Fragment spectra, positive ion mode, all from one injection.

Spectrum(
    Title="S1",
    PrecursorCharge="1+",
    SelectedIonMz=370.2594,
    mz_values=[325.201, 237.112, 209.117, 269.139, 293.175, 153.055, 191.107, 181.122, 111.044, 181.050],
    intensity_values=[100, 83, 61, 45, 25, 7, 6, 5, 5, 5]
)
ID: Best ion formula, uncertain: C20H36NO5+. RT = 14.6 min.
Assigned peaks: 111.044 C6H7O2+; 153.055 C8H9O3+; 181.050 C9H9O4+; 181.122 C11H17O2+; 191.107 C12H15O2+; 209.117 C12H17O3+; 269.139 C14H21O5+; 293.175 C17H25O4+ (loss of C3H11NO); 325.201 C18H29O5+ (loss of C2H7N)

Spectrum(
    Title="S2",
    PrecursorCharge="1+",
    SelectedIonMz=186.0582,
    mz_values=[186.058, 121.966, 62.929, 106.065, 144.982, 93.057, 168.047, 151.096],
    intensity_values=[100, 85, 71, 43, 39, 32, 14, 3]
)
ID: Likely metal adduct ion. RT = 15.9 min

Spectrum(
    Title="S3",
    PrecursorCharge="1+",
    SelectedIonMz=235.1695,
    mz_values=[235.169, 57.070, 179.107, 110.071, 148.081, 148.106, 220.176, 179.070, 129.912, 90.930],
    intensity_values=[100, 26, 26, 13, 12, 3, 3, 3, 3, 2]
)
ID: Ion formula C15H23O2+; adduct and structure open. A better scan would help confirm this. RT = 15.0 min

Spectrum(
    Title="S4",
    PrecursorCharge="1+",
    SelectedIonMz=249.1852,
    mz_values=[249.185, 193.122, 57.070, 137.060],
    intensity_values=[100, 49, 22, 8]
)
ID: Likely 3',5'-Bis(tert-butyl)-4'-hydroxyacetophenone, CC(=O)c1cc(C(C)(C)C)c(O)c(C(C)(C)C)c1 (C16H24O2, [M+H]+). RT = 14.9 min.
Assigned peaks: 57.070 C4H9+; 137.060 C8H9O2+; 193.122 C12H17O2+ (loss of C4H8); 249.185 precursor
Possible structures for C16H24O2 [M+H]+ (probability): 3',5'-Bis(tert-butyl)-4'-hydroxyacetophenone, CC(=O)c1cc(C(C)(C)C)c(O)c(C(C)(C)C)c1 (0.76); 1-(3,5-ditert-butyl-2-hydroxyphenyl)ethanone, CC(=O)c1cc(C(C)(C)C)cc(C(C)(C)C)c1O (0.03); 7-tert-butyl-2,2,8-trimethyl-3,4-dihydrochromen-6-ol, Cc1c2c(cc(O)c1C(C)(C)C)CCC(C)(C)O2 (0.03); other (0.18)

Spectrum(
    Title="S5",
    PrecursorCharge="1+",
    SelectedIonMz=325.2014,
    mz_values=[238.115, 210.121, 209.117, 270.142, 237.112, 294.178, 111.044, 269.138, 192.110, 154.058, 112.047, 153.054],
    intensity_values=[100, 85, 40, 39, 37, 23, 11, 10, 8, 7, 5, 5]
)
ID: Best ion formula, uncertain: C18H29O5+. A better scan would help confirm this. Some main peaks are unassigned, so the spectrum may be mixed. RT = 14.5 min

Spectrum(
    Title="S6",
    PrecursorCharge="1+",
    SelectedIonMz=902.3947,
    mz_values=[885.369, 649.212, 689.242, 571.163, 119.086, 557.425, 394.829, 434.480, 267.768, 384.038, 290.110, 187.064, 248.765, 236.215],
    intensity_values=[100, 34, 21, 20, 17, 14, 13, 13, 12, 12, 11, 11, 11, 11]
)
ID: Best ion formula, uncertain: C53H62NO8P2+. Another ion of the same compound would help confirm this. RT = 15.9 min.
Assigned peaks: 119.086 C9H11+; 187.064 C5H17O3P2+; 384.038 C15H16NO7P2+; 689.242 C38H43O8P2+; 885.369 C53H59O8P2+ (loss of NH3)

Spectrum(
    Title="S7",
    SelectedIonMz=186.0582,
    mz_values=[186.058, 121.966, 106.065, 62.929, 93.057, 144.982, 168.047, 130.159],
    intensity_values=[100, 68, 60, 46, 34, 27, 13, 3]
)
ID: Likely metal adduct ion. RT = 15.7 min

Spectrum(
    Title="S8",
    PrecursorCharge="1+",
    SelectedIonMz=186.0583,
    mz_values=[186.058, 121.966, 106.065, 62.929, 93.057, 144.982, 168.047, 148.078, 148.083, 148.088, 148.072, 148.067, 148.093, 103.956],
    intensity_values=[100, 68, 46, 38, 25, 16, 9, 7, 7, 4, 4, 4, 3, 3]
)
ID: Likely metal adduct ion. RT = 15.4 min

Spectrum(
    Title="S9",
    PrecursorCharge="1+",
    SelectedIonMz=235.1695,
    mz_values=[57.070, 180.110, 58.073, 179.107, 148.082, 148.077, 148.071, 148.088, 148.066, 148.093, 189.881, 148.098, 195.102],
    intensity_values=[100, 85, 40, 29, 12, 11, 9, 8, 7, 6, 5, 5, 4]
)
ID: Likely formula C15H22O2 ([M+H]+, ion C15H23O2+). Some main peaks are unassigned, so the spectrum may be mixed. RT = 14.8 min

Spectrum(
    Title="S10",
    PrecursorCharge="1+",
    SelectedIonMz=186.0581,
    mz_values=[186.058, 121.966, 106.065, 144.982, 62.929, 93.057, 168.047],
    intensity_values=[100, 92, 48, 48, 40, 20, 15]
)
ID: Likely metal adduct ion. RT = 15.8 min

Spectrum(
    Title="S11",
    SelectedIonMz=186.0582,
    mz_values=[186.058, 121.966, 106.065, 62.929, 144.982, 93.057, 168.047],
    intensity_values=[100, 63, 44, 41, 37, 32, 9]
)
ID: Likely metal adduct ion. RT = 15.6 min

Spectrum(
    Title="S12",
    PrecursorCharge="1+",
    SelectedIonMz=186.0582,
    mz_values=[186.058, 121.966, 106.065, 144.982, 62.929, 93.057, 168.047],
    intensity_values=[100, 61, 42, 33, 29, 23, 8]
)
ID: Likely metal adduct ion. RT = 15.5 min

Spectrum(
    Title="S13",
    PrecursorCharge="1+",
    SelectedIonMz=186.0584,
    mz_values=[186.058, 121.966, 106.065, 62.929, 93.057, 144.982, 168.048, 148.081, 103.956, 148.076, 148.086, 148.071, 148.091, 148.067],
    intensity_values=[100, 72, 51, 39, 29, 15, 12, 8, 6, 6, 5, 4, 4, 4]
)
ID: Likely metal adduct ion. RT = 15.3 min

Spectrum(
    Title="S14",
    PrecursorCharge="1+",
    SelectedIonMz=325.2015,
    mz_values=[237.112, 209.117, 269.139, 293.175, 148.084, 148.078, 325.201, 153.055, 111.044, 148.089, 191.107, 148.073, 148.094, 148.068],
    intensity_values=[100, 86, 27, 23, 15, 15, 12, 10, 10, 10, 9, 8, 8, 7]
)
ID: Likely formula C18H28O5 ([M+H]+, ion C18H29O5+). RT = 14.6 min.
Assigned peaks: 111.044 C6H7O2+; 153.055 C8H9O3+; 191.107 C12H15O2+; 209.117 C12H17O3+; 237.112 C13H17O4+ (loss of C5H12O); 269.139 C14H21O5+ (loss of C4H8); 293.175 C17H25O4+ (loss of CH4O); 325.201 precursor

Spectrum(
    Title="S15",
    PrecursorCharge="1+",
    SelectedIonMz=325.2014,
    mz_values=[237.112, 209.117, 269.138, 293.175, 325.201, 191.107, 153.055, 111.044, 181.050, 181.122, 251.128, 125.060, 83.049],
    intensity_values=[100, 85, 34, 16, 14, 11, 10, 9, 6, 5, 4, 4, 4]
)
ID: Likely formula C18H28O5 ([M+H]+, ion C18H29O5+). RT = 14.5 min.
Assigned peaks: 83.049 C5H7O+; 111.044 C6H7O2+; 125.060 C7H9O2+; 153.055 C8H9O3+; 181.050 C9H9O4+; 181.122 C11H17O2+; 191.107 C12H15O2+; 209.117 C12H17O3+; 237.112 C13H17O4+ (loss of C5H12O); 251.128 C14H19O4+ (loss of C4H10O); 269.138 C14H21O5+ (loss of C4H8); 293.175 C17H25O4+ (loss of CH4O); 325.201 precursor

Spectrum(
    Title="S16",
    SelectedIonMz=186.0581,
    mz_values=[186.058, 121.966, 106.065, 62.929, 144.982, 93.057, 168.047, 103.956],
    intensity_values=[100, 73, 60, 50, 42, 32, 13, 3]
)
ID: Likely metal adduct ion. RT = 15.7 min

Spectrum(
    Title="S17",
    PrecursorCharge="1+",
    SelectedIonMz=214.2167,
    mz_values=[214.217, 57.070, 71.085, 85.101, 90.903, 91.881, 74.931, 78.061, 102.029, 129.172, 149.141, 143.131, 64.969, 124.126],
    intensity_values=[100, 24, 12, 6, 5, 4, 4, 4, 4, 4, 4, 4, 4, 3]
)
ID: Likely formula C13H27NO ([M+H]+, ion C13H28NO+). RT = 15.1 min.
Assigned peaks: 57.070 C4H9+; 71.085 C5H11+; 85.101 C6H13+; 214.217 precursor

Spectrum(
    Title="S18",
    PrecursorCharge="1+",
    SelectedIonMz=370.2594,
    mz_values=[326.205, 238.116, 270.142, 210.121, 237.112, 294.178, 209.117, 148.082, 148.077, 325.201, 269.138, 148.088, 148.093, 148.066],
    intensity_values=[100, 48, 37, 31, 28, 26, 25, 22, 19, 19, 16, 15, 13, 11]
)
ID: Best ion formula, uncertain: C20H36NO5+. The call may need more than this one scan. Some main peaks are unassigned, so the spectrum may be mixed. RT = 14.5 min

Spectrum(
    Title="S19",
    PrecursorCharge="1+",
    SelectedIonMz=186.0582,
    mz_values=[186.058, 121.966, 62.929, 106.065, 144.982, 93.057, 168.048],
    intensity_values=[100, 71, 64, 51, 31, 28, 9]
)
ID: Likely metal adduct ion. RT = 15.5 min

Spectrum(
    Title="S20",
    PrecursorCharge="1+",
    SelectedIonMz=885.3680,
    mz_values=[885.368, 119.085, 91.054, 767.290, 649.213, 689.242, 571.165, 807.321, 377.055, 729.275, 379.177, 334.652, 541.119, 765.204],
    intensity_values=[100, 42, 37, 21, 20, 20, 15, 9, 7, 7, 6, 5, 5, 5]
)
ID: [M+H]+ of C53H58O8P2; best candidate, uncertain: CC(C)(c1ccccc1)c1ccc(OP2(=O)OCC3(CO2)COP(=O)(Oc2ccc(C(C)(C)c4ccccc4)cc2C(C)(C)c2ccccc2)OC3)c(C(C)(C)c2ccccc2)c1. RT = 15.9 min.
Assigned peaks: 91.054 C7H7+; 119.085 C9H11+; 377.055 C14H19O8P2+; 541.119 C34H22O5P+; 689.242 C38H43O8P2+; 729.275 C41H47O8P2+; 807.321 C47H53O8P2+ (loss of C6H6); 885.368 precursor
Possible structures for C53H58O8P2 [M+H]+ (probability): CC(C)(c1ccccc1)c1ccc(OP2(=O)OCC3(CO2)COP(=O)(Oc2ccc(C(C)(C)c4ccccc4)cc2C(C)(C)c2ccccc2)OC3)c(C(C)(C)c2ccccc2)c1 (0.67); other (0.33)

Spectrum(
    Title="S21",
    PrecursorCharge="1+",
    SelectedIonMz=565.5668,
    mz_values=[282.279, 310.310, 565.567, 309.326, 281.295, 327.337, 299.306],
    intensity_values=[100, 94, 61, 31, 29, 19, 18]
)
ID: Likely N-[2-(hexadecanoylamino)ethyl]octadecanamide, CCCCCCCCCCCCCCCCCC(=O)NCCNC(=O)CCCCCCCCCCCCCCC or a close isomer (C36H72N2O2, [M+H]+). Class: Fatty Acyls. RT = 16.0 min.
Assigned peaks: 281.295 C18H37N2+; 282.279 C18H36NO+; 299.306 C18H39N2O+; 309.326 C20H41N2+; 310.310 C20H40NO+; 327.337 C20H43N2O+; 565.567 precursor
Possible structures for C36H72N2O2 [M+H]+ (probability): N-[2-(hexadecanoylamino)ethyl]octadecanamide, CCCCCCCCCCCCCCCCCC(=O)NCCNC(=O)CCCCCCCCCCCCCCC (0.73); other (0.27)

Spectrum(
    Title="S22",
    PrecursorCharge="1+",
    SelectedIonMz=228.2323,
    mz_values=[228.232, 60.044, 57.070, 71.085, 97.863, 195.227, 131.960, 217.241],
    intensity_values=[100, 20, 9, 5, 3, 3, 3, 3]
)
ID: Likely formula C14H29NO ([M+H]+, ion C14H30NO+). RT = 15.3 min.
Assigned peaks: 57.070 C4H9+; 60.044 C2H6NO+; 71.085 C5H11+; 228.232 precursor
Possible structures for C14H29NO [M+H]+ (probability): N-dodecylacetamide, CCCCCCCCCCCCNC(C)=O (0.48); other (0.52)

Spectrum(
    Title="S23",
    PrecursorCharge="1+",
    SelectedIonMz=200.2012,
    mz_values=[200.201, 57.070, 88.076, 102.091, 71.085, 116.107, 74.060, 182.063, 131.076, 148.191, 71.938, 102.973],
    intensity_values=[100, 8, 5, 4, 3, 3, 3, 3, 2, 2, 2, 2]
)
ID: Likely Dodecanamide, CCCCCCCCCCCC(N)=O or a close isomer (C12H25NO, [M+H]+). RT = 14.6 min.
Assigned peaks: 57.070 C4H9+; 71.085 C5H11+; 74.060 C3H8NO+; 88.076 C4H10NO+; 102.091 C5H12NO+ (loss of C7H14); 116.107 C6H14NO+ (loss of C6H12); 200.201 precursor
Possible structures for C12H25NO [M+H]+ (probability): Dodecanamide, CCCCCCCCCCCC(N)=O (0.72); other (0.28)

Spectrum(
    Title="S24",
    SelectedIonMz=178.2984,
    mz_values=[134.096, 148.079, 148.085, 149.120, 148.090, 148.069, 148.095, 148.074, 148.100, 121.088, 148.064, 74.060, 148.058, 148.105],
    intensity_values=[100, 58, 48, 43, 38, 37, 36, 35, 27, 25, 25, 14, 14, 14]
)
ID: Unassigned. RT = 15.9 min

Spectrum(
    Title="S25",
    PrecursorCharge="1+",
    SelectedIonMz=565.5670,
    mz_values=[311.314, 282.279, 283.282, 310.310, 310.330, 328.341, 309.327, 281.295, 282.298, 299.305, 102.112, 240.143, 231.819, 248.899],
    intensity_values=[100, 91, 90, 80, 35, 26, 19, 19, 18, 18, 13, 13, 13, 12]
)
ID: Ion formula C36H73N2O2+; adduct and structure open. Some main peaks are unassigned, so the spectrum may be mixed. RT = 15.9 min

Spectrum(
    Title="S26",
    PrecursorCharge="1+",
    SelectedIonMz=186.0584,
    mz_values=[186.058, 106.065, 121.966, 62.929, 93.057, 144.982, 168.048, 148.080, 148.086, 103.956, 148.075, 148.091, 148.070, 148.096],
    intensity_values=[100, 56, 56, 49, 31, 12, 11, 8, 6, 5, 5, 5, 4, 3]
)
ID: Likely metal adduct ion. RT = 15.3 min

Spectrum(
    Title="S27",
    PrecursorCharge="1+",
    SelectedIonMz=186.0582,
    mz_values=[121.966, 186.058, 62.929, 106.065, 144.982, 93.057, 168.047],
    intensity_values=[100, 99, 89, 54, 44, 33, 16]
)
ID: Likely metal adduct ion. RT = 15.9 min

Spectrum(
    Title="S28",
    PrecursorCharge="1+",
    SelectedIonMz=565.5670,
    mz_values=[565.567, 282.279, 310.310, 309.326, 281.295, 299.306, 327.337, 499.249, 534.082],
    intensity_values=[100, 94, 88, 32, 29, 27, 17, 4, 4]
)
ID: Likely N-[2-(hexadecanoylamino)ethyl]octadecanamide, CCCCCCCCCCCCCCCCCC(=O)NCCNC(=O)CCCCCCCCCCCCCCC or a close isomer (C36H72N2O2, [M+H]+). Class: Fatty Acyls. RT = 16.0 min.
Assigned peaks: 281.295 C18H37N2+; 282.279 C18H36NO+; 299.306 C18H39N2O+; 309.326 C20H41N2+; 310.310 C20H40NO+; 327.337 C20H43N2O+; 565.567 precursor
Possible structures for C36H72N2O2 [M+H]+ (probability): N-[2-(hexadecanoylamino)ethyl]octadecanamide, CCCCCCCCCCCCCCCCCC(=O)NCCNC(=O)CCCCCCCCCCCCCCC (0.73); other (0.27)

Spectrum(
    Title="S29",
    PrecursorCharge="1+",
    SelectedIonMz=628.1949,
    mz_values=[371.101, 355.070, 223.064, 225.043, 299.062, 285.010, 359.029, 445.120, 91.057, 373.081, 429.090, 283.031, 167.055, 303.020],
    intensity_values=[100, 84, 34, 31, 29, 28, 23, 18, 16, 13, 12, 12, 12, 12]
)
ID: Likely siloxane background ion. RT = 16.0 min

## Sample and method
Sample origin: Escherichia coli
MS platform: Orbitrap Fusion Lumos
Preparation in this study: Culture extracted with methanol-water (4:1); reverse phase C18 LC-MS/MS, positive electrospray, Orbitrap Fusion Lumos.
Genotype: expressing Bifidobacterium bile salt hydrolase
Treatment: untreated
Strain: BL21(DE3)
Material: bacterial culture
Method: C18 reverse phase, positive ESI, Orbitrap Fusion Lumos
Bile acid set: conjugated (TG)
Extract: methanol-water (4:1)
Project: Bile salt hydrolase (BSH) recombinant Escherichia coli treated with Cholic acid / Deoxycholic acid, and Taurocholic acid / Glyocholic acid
